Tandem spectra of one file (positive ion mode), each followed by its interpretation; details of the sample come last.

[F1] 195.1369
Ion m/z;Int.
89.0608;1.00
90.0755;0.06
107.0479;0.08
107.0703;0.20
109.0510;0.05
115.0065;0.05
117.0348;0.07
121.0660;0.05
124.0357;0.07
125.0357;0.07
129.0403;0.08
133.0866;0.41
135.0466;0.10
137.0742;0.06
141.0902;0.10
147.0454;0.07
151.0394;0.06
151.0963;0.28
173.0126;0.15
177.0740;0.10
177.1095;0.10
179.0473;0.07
Small ions: 109.0510 C4H5N4+. Eluted at 0.5 min.

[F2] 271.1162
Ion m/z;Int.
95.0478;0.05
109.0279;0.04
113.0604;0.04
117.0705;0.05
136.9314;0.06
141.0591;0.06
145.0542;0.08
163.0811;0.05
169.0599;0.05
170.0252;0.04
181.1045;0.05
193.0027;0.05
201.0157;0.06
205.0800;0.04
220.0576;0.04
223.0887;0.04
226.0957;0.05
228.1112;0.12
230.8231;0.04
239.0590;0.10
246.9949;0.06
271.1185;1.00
Neutral losses: HNCO to 228.1112, CH3NO to 226.0957. Small ions: 117.0705 C9H9+, 113.0604 C6H9O2+. Eluted at 1.5 min.

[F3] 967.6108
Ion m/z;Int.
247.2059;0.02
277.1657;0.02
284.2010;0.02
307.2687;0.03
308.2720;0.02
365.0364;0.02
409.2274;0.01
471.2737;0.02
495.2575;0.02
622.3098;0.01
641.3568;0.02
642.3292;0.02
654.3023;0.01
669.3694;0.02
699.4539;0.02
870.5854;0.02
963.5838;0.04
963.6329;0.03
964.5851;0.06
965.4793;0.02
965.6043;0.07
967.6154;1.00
No confident match or formula. Eluted at 5.8 min.
